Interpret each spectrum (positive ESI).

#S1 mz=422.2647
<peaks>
{55.0548, 3}
{70.0655, 7} C4H8N+
{72.0812, 6} C4H10N+
{74.0715, 11}
{81.0700, 7} C6H9+
{83.0858, 3}
{84.0810, 13} C5H10N+
{86.0966, 13} C5H12N+
{93.0699, 7} C7H9+
{95.0855, 7} C7H11+
{97.0650, 3}
{105.0699, 3}
{107.0856, 7} C8H11+
{109.1011, 3}
{119.0857, 3}
{121.1013, 6} C9H13+
{126.0217, 5}
{126.0917, 3}
{130.0861, 3}
{131.0855, 6} C10H11+
{145.1012, 6} C11H13+
{147.1168, 3}
{149.0960, 3}
{159.1169, 7} C12H15+
{161.1324, 3}
{171.1163, 3}
{180.1020, 100} C10H14NO2+
{181.1044, 3}
{249.1219, 6}
{273.1839, 3}
{292.2271, 8} C18H30NO2+
{293.2307, 3}
{305.1849, 9} C17H25N2O3+
{327.1946, 3}
{381.2277, 19} C19H31N3O5+•
{422.2607, 20} C22H36N3O5+ (precursor)
</peaks>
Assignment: Tentative composition C22H36N3O5+. (p = 0.55). tR 3.4 min.

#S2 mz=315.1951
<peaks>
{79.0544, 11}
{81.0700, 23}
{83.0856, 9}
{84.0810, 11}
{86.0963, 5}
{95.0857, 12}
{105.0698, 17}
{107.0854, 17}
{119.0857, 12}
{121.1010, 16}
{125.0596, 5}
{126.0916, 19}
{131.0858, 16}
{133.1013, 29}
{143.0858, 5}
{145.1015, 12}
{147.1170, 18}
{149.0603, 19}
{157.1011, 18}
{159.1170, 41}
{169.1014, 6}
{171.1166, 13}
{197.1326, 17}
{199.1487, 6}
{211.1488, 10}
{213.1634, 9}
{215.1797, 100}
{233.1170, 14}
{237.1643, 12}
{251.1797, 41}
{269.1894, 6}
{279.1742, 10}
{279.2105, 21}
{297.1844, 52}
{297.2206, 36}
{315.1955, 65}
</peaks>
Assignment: Precursor loses H2O to 297.1844, 2 H2O to 279.1742, CH2O2 + H2O to 251.1797. Fragments with one fitting formula: 171.1166 C13H15+, 169.1014 C13H13+, 159.1170 C12H15+, 157.1011 C12H13+, 147.1170 C11H15+, 145.1015 C11H13+, 143.0858 C11H11+, 133.1013 C10H13+, 131.0858 C10H11+, 126.0916 C7H12NO+, 125.0596 C7H9O2+, 121.1010 C9H13+, 119.0857 C9H11+, 107.0854 C8H11+, 105.0698 C8H9+, 95.0857 C7H11+, 86.0963 C5H12N+, 84.0810 C5H10N+, 83.0856 C6H11+, 81.0700 C6H9+, 79.0544 C6H7+. tR 3.4 min.

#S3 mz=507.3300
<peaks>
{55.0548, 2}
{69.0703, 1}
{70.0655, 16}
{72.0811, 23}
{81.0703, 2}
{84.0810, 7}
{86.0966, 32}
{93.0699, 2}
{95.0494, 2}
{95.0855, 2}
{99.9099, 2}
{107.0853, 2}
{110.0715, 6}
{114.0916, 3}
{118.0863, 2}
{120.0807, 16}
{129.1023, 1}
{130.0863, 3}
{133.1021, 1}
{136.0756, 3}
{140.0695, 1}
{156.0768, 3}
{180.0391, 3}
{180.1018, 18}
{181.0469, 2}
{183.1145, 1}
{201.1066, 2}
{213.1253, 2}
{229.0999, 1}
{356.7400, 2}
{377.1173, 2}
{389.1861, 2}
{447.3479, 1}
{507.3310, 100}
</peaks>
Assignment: Fragments with one fitting formula: 156.0768 C6H10N3O2+, 136.0756 C8H10NO+, 130.0863 C6H12NO2+, 120.0807 C8H10N+, 118.0863 C5H12NO2+, 114.0916 C6H12NO+, 110.0715 C5H8N3+, 107.0853 C8H11+, 95.0855 C7H11+, 95.0494 C6H7O+, 93.0699 C7H9+, 86.0966 C5H12N+, 84.0810 C5H10N+, 81.0703 C6H9+, 72.0811 C4H10N+, 70.0655 C4H8N+. Commonly read as 120.0807 (phenylalanine immonium), 110.0715 (histidine immonium), 86.0966 (leucine or isoleucine immonium), though other structures fit. tR 3.4 min.

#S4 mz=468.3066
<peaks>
{70.0654, 5} C4H8N+
{72.0810, 5} C4H10N+
{73.0287, 7} C3H5O2+
{80.0546, 6}
{81.0702, 11} C6H9+
{84.0811, 9} C5H10N+
{86.0965, 9} C5H12N+
{87.0443, 4} C4H7O2+
{89.0597, 26}
{93.0699, 3}
{95.0604, 5} C5H7N2+
{95.0854, 6} C7H11+
{99.0804, 15} C6H11O+
{107.0857, 6} C8H11+
{109.1011, 7} C8H13+
{110.0713, 63} C5H8N3+
{120.0809, 6} C8H10N+
{121.1011, 6} C9H13+
{131.0855, 3}
{133.0859, 13}
{145.1009, 4} C11H13+
{147.1167, 3}
{156.0769, 100} C6H10N3O2+
{159.1168, 4} C12H15+
{177.1124, 7}
{180.1021, 4} C10H14NO2+
{251.1798, 6} C19H23+
{253.1942, 4}
{269.1902, 5}
{271.2048, 5} C19H27O+
{287.2002, 4} C19H27O2+
{299.2354, 4}
{396.3007, 4}
{449.3275, 14}
{450.3304, 6}
{468.3076, 26} C24H42N3O6+ (precursor)
</peaks>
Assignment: Ion C24H42N3O6+, likely [M+H]+ of C24H41N3O6; structure open. (p = 0.73). tR 3.4 min.
Candidates for C24H41N3O6 [M+H]+, with the chance of each: 0.11 CCCCCCCCC1OOC(CCCCCCCC(=O)NC(Cc2cnc[nH]2)C(=O)O)O1 (in silico); 0.89 none of these

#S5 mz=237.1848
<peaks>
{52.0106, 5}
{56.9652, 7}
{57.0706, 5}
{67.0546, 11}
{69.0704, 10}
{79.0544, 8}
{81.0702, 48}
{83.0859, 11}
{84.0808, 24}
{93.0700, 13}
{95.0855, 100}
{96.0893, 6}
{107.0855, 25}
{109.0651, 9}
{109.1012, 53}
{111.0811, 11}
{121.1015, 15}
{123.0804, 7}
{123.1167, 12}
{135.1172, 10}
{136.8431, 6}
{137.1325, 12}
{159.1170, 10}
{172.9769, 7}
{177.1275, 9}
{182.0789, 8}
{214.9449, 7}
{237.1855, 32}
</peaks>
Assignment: Fragments with one fitting formula: 137.1325 C10H17+, 135.1172 C10H15+, 123.1167 C9H15+, 123.0804 C8H11O+, 121.1015 C9H13+, 111.0811 C7H11O+, 109.1012 C8H13+, 109.0651 C7H9O+, 107.0855 C8H11+, 95.0855 C7H11+, 93.0700 C7H9+, 83.0859 C6H11+, 81.0702 C6H9+, 79.0544 C6H7+, 69.0704 C5H9+, 67.0546 C5H7+, 57.0706 C4H9+. tR 3.4 min.

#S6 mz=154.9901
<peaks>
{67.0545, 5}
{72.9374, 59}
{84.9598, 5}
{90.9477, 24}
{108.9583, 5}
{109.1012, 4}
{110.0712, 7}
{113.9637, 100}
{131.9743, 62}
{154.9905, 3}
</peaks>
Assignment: Reads as inorganic or metal-containing ion. (p = 0.80). tR 3.5 min.

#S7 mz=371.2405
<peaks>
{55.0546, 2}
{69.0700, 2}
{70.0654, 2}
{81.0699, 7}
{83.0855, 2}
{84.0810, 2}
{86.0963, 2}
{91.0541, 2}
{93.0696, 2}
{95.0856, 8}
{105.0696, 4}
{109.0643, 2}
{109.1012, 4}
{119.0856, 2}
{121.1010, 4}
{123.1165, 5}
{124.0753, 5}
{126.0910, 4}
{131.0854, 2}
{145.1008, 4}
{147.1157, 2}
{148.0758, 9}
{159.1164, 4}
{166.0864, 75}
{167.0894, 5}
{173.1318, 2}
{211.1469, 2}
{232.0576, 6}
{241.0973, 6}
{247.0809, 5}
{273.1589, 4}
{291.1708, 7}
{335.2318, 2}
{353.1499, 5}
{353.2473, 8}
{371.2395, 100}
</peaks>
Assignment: Tentative composition C18H36NaO6+. This ion alone may not settle the call. tR 3.5 min.

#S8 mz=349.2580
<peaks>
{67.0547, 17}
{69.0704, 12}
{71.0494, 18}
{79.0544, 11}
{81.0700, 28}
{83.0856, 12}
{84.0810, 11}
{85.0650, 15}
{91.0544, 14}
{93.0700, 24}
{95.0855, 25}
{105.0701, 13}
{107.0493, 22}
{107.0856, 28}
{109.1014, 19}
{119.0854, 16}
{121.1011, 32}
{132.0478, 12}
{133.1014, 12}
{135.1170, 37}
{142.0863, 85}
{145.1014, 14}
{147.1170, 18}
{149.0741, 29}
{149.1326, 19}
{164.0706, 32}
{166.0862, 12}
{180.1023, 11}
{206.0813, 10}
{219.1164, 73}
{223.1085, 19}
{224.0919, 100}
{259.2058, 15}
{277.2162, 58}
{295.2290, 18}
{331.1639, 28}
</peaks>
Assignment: Fragments with one fitting formula: 149.1326 C11H17+, 147.1170 C11H15+, 145.1014 C11H13+, 142.0863 C7H12NO2+, 135.1170 C10H15+, 133.1014 C10H13+, 121.1011 C9H13+, 119.0854 C9H11+, 109.1014 C8H13+, 107.0856 C8H11+, 107.0493 C7H7O+, 105.0701 C8H9+, 95.0855 C7H11+, 93.0700 C7H9+, 91.0544 C7H7+, 85.0650 C5H9O+, 84.0810 C5H10N+, 83.0856 C6H11+, 81.0700 C6H9+, 79.0544 C6H7+, 71.0494 C4H7O+, 69.0704 C5H9+, 67.0547 C5H7+. tR 3.5 min.

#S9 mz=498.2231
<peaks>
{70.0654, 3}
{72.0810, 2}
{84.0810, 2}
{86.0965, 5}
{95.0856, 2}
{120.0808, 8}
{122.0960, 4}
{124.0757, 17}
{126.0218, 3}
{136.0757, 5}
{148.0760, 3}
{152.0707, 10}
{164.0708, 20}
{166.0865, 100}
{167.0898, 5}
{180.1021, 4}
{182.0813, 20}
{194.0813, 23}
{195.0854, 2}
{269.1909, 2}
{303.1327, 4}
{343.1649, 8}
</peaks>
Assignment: Tentative formulas, best first: C26H32N3O7+ (100% of fragment height). Fragments with one fitting formula: 152.0707 C8H10NO2+, 124.0757 C7H10NO+, 120.0808 C8H10N+, 86.0965 C5H12N+. tR 3.5 min.

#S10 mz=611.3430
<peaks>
{70.0654, 47} C4H8N+
{72.0810, 26} C4H10N+
{74.0606, 4} C3H8NO+
{84.0443, 5} C4H6NO+
{84.0809, 25} C5H10N+
{85.1221, 4}
{86.0965, 100} C5H12N+
{87.0555, 5} C3H7N2O+
{98.0602, 6} C5H8NO+
{110.0714, 7} C5H8N3+
{120.0807, 20} C8H10N+
{126.0915, 8} C7H12NO+
{129.1020, 7} C6H13N2O+
{130.0864, 4} C6H12NO2+
{136.0755, 14} C8H10NO+
{143.1178, 7} C7H15N2O+
{148.0044, 5}
{157.1337, 23} C8H17N2O+
{166.0862, 20} C9H12NO2+
{180.1020, 42} C10H14NO2+
{185.1288, 8} C9H17N2O2+
{187.1443, 19} C9H19N2O2+
{194.0810, 4} C10H12NO3+
{199.1082, 4} C9H15N2O3+
{201.1227, 5} C9H17N2O3+
{215.1374, 6}
{227.1039, 5}
{242.1484, 8}
{341.1492, 4} C19H21N2O4+
{343.1634, 7}
{344.1717, 24} C16H26NO7+
{345.1794, 97} C19H25N2O4+
{346.1829, 8}
{470.2654, 32} C26H36N3O5+
{486.2571, 22}
{611.3406, 45} C33H47N4O7+ (precursor)
</peaks>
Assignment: Ion C33H47N4O7+, likely [M+H]+ of C33H46N4O7; structure open. (p = 0.74). tR 3.5 min.

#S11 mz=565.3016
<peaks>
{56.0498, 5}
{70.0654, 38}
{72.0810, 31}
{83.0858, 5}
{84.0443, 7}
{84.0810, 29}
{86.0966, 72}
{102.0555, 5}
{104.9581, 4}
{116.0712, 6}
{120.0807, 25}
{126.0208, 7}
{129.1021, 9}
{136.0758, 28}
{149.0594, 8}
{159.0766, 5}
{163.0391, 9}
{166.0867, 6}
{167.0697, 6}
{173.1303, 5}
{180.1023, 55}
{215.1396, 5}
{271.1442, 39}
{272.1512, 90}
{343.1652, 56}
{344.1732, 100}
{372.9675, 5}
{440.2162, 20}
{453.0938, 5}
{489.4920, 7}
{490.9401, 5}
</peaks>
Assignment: Fragments with one fitting formula: 136.0758 C8H10NO+, 120.0807 C8H10N+, 116.0712 C5H10NO2+, 102.0555 C4H8NO2+, 86.0966 C5H12N+, 84.0810 C5H10N+, 84.0443 C4H6NO+, 72.0810 C4H10N+, 70.0654 C4H8N+. Commonly read as 136.0758 (tyrosine immonium), 120.0807 (phenylalanine immonium), 86.0966 (leucine or isoleucine immonium), though other structures fit. tR 3.5 min.

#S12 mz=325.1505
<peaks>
{67.0547, 3}
{81.0701, 8} C6H9+
{84.0810, 3}
{93.0699, 4}
{95.0857, 3}
{105.0699, 8} C8H9+
{107.0859, 4} C8H11+
{109.1013, 3}
{119.0855, 4}
{121.1013, 3}
{131.0856, 4} C10H11+
{133.1012, 4}
{143.0855, 4} C11H11+
{145.1014, 6} C11H13+
{146.0578, 15} C7H9NNaO+
{147.1167, 2}
{157.1017, 11} C12H13+
{159.1173, 4}
{164.0705, 5} C9H10NO2+
{171.1167, 4} C13H15+
{182.0813, 4}
{183.1172, 2}
{184.0736, 3}
{197.1328, 3}
{202.0839, 100} C10H13NNaO2+
{203.0877, 6}
{217.1231, 3}
{223.1491, 3}
{251.1796, 28}
{252.1856, 7}
{259.1694, 3}
{281.1623, 6} C16H22N2NaO+ (CO2 lost)
{301.0953, 3}
{307.2018, 3}
</peaks>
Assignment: Tentative composition C17H22N2NaO3+. A better scan would help confirm this. (p = 0.64). tR 3.5 min.

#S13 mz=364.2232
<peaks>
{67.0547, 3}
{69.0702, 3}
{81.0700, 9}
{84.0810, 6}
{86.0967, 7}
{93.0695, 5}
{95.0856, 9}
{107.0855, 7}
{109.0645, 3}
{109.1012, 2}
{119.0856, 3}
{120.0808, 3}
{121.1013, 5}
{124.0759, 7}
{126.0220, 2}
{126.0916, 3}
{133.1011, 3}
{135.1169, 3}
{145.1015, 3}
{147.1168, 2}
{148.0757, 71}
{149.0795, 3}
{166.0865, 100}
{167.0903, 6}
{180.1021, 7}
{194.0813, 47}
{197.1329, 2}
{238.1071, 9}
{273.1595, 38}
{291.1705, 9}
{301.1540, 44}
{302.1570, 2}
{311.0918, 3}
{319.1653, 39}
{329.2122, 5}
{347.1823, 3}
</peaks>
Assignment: Tentative formulas, best first: C19H30N3O4+ (97% of fragment height). Top candidate: [M+H]+ of C19H29N3O4. Under C19H30N3O4+: peaks explained: 319.1653 C17H23N2O4+, 301.1540 C17H21N2O3+, 291.1705 C16H23N2O3+, 273.1595 C16H21N2O2+, 238.1071 C12H16NO4+, 194.0813 C10H12NO3+, 180.1021 C10H14NO2+, 166.0865 C9H12NO2+, 148.0757 C9H10NO+, 124.0759 C7H10NO+, 121.1013 C9H13+, 107.0855 C8H11+, 95.0856 C7H11+, 93.0695 C7H9+, 86.0967 C5H12N+, 84.0810 C5H10N+, 81.0700 C6H9+. Precursor loses C2H7N to 319.1653, C3H9NO2 to 273.1595. tR 3.5 min.

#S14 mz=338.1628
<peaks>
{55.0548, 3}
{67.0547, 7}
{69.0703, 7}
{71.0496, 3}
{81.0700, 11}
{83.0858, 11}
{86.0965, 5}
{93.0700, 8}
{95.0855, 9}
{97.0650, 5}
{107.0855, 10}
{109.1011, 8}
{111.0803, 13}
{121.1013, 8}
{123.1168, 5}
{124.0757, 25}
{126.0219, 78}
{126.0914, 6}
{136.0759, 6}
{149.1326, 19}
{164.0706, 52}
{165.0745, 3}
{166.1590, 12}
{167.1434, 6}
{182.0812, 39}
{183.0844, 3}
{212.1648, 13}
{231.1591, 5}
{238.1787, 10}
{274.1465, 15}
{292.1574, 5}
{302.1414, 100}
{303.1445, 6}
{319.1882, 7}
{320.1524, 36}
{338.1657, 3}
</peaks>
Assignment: Tentative formulas, best first: C14H28NO6S+ (93% of fragment height); C17H25ClN3O2+ (89% of fragment height). Top candidate: [M+H]+ of C14H27NO6S. Under C14H28NO6S+: main product ions: 320.1524 C14H26NO5S+, 302.1414 C14H24NO4S+, 292.1574 C13H26NO4S+, 274.1465 C13H24NO3S+, 231.1591 C12H23O4+, 212.1648 C12H22NO2+, 182.0812 C9H12NO3+, 167.1434 C11H19O+, 166.1590 C11H20N+, 164.0706 C9H10NO2+, 149.1326 C11H17+, 136.0759 C8H10NO+, 126.0914 C7H12NO+, 126.0219 C2H8NO3S+, 124.0757 C7H10NO+, 123.1168 C9H15+, 121.1013 C9H13+, 111.0803 C7H11O+, 109.1011 C8H13+, 107.0855 C8H11+, 97.0650 C6H9O+, 95.0855 C7H11+, 93.0700 C7H9+, 86.0965 C5H12N+, 83.0858 C6H11+, 81.0700 C6H9+, 69.0703 C5H9+, 67.0547 C5H7+. Precursor loses H2O to 320.1524, 2 H2O to 302.1414, CH2O2 + H2O to 274.1465. tR 3.5 min.

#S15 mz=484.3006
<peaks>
{67.0545, 3} C5H7+
{69.0702, 7} C5H9+
{70.0655, 10} C4H8N+
{72.0810, 6} C4H10N+
{81.0701, 11} C6H9+
{84.0808, 3} C5H10N+
{86.0965, 14} C5H12N+
{93.0702, 3} C7H9+
{95.0603, 5} C5H7N2+
{95.0855, 7} C7H11+
{97.0645, 3} C6H9O+
{99.0805, 10} C6H11O+
{105.0702, 6} C8H9+
{109.1015, 5} C8H13+
{110.0714, 47} C5H8N3+
{115.0755, 6} C6H11O2+
{119.0856, 5} C9H11+
{120.0807, 7} C8H10N+
{135.1171, 3} C10H15+
{140.0682, 21}
{145.1015, 5} C11H13+
{151.1114, 5} C10H15O+
{156.0768, 30} C6H10N3O2+
{159.1174, 3} C12H15+
{173.1322, 6} C13H17+
{180.1020, 5} C10H14NO2+
{187.1447, 7} C9H19N2O2+
{253.1957, 6} C19H25+
{269.1898, 5}
{271.2050, 6} C19H27O+
{287.2001, 5} C19H27O2+
{289.2154, 3} C19H29O2+
{420.2859, 12} C23H38N3O4+ (CH2O2 + H2O lost)
{438.2956, 15} C23H40N3O5+ (CH2O2 lost)
{466.2912, 24} C24H40N3O6+ (H2O lost)
{484.3020, 100} C24H42N3O7+ (precursor)
</peaks>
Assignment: Ion C24H42N3O7+, likely [M+H]+ of C24H41N3O7; structure open. A better scan would help confirm this. (p = 0.75). tR 3.5 min.

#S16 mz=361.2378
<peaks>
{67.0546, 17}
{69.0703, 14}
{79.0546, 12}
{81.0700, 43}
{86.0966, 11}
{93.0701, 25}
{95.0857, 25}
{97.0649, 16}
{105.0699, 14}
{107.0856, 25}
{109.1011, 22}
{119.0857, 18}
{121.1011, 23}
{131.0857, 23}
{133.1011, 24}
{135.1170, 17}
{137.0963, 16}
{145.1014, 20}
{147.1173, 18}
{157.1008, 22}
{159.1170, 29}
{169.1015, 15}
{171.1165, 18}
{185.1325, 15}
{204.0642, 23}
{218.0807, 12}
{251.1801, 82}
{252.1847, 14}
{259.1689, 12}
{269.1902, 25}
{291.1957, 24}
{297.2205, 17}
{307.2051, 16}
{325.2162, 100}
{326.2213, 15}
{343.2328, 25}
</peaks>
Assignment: Precursor loses 2 H2O to 325.2162. Fragments with one fitting formula: 171.1165 C13H15+, 169.1015 C13H13+, 159.1170 C12H15+, 157.1008 C12H13+, 147.1173 C11H15+, 145.1014 C11H13+, 137.0963 C9H13O+, 135.1170 C10H15+, 133.1011 C10H13+, 131.0857 C10H11+, 121.1011 C9H13+, 119.0857 C9H11+, 109.1011 C8H13+, 107.0856 C8H11+, 105.0699 C8H9+, 97.0649 C6H9O+, 95.0857 C7H11+, 93.0701 C7H9+, 86.0966 C5H12N+, 81.0700 C6H9+, 79.0546 C6H7+, 69.0703 C5H9+, 67.0546 C5H7+. tR 3.5 min.
